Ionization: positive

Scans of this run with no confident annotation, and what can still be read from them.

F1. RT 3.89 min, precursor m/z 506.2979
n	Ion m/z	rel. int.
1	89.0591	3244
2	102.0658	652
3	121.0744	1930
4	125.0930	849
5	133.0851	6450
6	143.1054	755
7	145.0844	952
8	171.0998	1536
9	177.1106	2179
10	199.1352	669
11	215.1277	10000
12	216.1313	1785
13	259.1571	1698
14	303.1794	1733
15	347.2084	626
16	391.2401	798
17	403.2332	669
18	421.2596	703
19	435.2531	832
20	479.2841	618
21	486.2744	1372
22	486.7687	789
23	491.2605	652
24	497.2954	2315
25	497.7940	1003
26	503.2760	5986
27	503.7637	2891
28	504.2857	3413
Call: Fragments with one fitting formula: 102.0658 C3H8N3O+, 89.0591 C4H9O2+. Often a marker: 89.0591 (polyethylene glycol unit); isomers are possible.

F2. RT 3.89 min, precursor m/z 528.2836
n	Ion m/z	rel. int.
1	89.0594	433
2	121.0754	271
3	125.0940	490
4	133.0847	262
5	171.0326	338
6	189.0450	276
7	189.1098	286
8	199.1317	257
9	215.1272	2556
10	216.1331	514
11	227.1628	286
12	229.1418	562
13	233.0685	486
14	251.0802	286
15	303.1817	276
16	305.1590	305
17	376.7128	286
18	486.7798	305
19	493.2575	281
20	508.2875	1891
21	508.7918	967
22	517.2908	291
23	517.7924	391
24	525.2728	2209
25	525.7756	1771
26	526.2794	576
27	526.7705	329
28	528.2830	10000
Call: Fragments with one fitting formula: 121.0754 C7H9N2+, 89.0594 C4H9O2+. Often a marker: 89.0594 (polyethylene glycol unit); isomers are possible.

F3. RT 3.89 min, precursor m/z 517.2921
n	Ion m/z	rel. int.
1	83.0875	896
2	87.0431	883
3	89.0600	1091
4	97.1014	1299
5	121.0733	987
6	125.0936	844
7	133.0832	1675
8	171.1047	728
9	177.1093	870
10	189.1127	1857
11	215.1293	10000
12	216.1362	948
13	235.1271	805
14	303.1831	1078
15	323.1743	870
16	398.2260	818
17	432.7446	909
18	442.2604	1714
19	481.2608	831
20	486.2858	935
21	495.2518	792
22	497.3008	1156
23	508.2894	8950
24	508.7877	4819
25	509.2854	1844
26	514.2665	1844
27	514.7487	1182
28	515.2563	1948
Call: Neutral losses: C2H5NO2 to 442.2604. Fragments with one fitting formula: 97.1014 C7H13+, 89.0600 C4H9O2+, 87.0431 C4H7O2+.

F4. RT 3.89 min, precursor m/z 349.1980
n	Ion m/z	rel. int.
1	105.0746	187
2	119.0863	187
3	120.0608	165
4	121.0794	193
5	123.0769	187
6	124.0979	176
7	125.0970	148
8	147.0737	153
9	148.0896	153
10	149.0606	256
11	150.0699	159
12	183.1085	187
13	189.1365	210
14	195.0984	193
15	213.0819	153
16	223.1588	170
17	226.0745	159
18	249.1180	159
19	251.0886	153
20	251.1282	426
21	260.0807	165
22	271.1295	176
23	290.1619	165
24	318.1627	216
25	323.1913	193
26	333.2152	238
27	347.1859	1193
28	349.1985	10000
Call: Best ion formula, uncertain: C18H30NaO5+. A better scan would help confirm this.

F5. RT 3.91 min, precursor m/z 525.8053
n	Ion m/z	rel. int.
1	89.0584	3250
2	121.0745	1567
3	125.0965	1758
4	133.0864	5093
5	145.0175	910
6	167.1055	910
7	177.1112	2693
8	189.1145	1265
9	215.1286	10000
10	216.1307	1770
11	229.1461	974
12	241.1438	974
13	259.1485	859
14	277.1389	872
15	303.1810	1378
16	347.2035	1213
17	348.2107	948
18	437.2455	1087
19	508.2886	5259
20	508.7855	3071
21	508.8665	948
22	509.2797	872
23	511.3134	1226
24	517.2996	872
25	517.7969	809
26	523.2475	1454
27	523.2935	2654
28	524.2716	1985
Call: Fragments with one fitting formula: 133.0864 C6H13O3+, 125.0965 C8H13O+. Often a marker: 133.0864 (polyethylene glycol unit); isomers are possible.

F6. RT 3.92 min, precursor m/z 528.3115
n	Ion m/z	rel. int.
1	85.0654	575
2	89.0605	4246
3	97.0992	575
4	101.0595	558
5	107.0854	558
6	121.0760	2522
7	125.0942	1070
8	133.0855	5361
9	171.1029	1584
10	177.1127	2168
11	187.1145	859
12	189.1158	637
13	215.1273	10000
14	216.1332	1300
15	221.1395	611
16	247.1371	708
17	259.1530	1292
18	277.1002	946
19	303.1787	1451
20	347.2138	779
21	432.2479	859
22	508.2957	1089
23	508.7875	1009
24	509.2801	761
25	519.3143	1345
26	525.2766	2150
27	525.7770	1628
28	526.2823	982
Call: Fragments with one fitting formula: 121.0760 C7H9N2+, 107.0854 C8H11+, 101.0595 C5H9O2+, 85.0654 C5H9O+.

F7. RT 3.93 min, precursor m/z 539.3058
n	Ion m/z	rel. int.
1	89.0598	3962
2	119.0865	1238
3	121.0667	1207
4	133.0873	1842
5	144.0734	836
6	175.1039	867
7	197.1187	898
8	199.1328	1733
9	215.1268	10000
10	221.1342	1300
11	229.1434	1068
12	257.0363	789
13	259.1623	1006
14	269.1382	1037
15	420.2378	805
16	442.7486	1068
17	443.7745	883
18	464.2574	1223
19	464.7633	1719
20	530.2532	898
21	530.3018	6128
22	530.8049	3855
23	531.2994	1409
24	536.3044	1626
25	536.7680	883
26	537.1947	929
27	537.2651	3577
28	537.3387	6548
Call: Fragments with one fitting formula: 89.0598 C4H9O2+. Often a marker: 89.0598 (polyethylene glycol unit); isomers are possible.

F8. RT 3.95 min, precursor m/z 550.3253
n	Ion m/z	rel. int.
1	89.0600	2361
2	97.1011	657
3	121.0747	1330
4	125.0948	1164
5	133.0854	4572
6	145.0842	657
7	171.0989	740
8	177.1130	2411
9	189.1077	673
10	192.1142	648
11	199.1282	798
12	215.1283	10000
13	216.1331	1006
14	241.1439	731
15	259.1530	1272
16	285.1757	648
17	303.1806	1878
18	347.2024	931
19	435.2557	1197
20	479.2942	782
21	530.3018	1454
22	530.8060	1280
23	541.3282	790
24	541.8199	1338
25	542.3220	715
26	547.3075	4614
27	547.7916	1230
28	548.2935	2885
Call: Fragments with one fitting formula: 97.1011 C7H13+, 89.0600 C4H9O2+. Often a marker: 89.0600 (polyethylene glycol unit); isomers are possible.

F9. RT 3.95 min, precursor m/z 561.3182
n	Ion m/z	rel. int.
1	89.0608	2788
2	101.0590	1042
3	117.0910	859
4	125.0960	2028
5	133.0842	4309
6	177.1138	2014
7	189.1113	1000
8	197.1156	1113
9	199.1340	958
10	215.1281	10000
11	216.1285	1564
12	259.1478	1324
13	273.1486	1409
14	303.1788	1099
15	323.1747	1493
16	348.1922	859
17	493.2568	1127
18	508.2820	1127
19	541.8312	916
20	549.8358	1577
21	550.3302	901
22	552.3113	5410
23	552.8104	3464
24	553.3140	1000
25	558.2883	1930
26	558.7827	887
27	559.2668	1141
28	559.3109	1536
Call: Neutral losses: C5H8 to 493.2568. Fragments with one fitting formula: 125.0960 C8H13O+, 117.0910 C6H13O2+.

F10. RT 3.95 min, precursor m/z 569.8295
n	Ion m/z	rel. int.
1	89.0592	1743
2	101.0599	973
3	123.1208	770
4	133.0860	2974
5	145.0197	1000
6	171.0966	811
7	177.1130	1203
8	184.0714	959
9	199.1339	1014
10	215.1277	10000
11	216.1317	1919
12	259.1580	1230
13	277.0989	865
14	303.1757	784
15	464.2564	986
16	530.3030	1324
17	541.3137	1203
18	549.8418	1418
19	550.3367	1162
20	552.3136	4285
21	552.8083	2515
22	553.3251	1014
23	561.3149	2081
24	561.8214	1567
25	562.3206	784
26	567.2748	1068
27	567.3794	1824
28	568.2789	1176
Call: Fragments with one fitting formula: 133.0860 C6H13O3+, 101.0599 C5H9O2+, 89.0592 C4H9O2+. Often a marker: 133.0860 (polyethylene glycol unit), 89.0592 (polyethylene glycol unit); isomers are possible.

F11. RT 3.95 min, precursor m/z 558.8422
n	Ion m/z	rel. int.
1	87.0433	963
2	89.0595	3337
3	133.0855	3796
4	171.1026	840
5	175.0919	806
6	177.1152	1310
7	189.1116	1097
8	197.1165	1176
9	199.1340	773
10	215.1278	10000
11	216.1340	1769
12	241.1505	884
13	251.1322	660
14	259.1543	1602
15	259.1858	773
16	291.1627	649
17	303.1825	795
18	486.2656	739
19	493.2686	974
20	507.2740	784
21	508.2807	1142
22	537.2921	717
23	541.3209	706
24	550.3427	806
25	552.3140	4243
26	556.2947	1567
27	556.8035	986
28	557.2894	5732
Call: Fragments with one fitting formula: 89.0595 C4H9O2+, 87.0433 C4H7O2+. Often a marker: 89.0595 (polyethylene glycol unit); isomers are possible.

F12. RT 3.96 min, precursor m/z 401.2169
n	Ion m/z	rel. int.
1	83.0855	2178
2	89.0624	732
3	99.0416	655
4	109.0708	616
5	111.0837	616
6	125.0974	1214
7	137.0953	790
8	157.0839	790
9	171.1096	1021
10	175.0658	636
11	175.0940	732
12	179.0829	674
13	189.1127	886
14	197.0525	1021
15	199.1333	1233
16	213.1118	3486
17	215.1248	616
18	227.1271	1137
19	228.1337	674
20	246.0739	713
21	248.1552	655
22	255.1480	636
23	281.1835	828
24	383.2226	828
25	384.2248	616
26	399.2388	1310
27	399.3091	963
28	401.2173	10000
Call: Best ion formula, uncertain: C20H33O8+. A better scan would help confirm this.

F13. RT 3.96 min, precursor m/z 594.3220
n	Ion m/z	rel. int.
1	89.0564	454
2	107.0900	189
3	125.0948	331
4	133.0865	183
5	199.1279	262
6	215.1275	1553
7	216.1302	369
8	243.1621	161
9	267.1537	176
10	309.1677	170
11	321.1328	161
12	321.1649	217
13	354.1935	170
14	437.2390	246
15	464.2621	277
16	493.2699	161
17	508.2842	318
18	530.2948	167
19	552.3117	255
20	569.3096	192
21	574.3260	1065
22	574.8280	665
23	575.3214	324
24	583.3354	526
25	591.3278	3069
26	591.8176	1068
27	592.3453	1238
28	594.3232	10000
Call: Best ion formula, uncertain: C24H49N3NaO12+. Another ion of the same compound would help confirm this.

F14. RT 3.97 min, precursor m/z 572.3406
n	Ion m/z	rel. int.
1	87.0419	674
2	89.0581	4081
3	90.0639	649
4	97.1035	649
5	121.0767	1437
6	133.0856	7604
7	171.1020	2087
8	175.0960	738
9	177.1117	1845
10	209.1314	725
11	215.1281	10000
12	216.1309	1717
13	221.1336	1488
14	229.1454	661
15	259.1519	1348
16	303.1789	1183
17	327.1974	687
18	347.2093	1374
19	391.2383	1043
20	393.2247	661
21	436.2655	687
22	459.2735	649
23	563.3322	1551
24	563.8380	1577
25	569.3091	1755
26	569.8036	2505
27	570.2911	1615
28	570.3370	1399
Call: Tentatively [N-]=[N+]=NCCOCCOCCOCCOCCOCCOCCOCCOCCOCCOCCOCCO (C24H49N3O12, [M+H]+). A better scan would help confirm this. Estimated probability 0.68.
Peak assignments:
m/z 436.2655 C19H38N3O8+
m/z 393.2247 C22H33O6+
m/z 303.1789 C15H27O6+
m/z 215.1281 C11H19O4+
m/z 209.1314 C16H17+
m/z 177.1117 C8H17O4+
m/z 175.0960 C8H15O4+
m/z 171.1020 C9H15O3+
m/z 133.0856 C6H13O3+
m/z 121.0767 C7H9N2+
Ranked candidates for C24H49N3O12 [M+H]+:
[N-]=[N+]=NCCOCCOCCOCCOCCOCCOCCOCCOCCOCCOCCOCCO, p=0.68
something else, p=0.32

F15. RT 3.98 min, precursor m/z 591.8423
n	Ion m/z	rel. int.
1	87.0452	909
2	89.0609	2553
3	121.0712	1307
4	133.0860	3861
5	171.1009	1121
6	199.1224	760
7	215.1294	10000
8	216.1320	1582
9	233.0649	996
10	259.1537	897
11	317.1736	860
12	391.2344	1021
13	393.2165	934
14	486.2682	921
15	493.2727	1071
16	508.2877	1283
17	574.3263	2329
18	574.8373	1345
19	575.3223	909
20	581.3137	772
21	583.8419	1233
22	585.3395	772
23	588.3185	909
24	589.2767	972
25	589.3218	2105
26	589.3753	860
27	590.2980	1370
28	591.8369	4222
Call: Fragments with one fitting formula: 133.0860 C6H13O3+. Often a marker: 133.0860 (polyethylene glycol unit); isomers are possible.

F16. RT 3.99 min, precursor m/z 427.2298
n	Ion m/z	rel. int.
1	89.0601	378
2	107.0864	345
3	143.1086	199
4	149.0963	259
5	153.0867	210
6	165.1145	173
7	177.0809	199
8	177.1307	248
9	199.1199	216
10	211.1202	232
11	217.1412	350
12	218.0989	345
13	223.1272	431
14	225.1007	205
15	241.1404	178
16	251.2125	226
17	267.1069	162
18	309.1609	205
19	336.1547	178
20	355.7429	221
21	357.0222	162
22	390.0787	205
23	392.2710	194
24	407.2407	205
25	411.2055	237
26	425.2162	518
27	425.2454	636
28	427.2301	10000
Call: Best ion formula, uncertain: C20H36NaO8+. A better scan would help confirm this.

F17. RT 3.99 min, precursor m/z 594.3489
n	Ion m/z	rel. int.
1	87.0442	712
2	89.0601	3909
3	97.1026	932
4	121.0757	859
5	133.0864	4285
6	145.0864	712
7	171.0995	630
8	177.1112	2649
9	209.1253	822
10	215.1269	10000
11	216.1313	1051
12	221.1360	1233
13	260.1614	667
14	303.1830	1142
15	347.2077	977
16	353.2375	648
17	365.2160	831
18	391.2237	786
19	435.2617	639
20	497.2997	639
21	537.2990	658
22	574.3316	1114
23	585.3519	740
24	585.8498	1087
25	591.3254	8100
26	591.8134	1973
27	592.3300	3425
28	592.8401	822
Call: Fragments with one fitting formula: 145.0864 C7H13O3+, 133.0864 C6H13O3+, 121.0757 C7H9N2+, 89.0601 C4H9O2+, 87.0442 C4H7O2+. Often a marker: 133.0864 (polyethylene glycol unit), 89.0601 (polyethylene glycol unit); isomers are possible.

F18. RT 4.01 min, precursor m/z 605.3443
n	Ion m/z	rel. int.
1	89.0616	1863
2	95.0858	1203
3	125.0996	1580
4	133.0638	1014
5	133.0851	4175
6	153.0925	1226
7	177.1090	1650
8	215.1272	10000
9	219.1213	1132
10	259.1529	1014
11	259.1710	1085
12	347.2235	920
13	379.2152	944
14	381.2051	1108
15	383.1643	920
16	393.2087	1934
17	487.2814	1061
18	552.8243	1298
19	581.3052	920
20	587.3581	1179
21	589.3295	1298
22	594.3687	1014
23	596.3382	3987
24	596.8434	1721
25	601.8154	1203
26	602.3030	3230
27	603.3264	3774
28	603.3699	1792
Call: Fragments with one fitting formula: 95.0858 C7H11+.

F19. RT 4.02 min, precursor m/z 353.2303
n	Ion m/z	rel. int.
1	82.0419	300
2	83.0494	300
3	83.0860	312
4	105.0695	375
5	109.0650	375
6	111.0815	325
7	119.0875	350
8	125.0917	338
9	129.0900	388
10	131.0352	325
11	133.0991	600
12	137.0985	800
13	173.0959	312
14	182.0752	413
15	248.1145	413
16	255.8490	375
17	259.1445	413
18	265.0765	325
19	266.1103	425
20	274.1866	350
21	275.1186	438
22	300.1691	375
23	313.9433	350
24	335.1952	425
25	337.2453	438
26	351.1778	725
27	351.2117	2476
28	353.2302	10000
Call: Best ion formula, uncertain: C20H33O5+. A better scan would help confirm this.
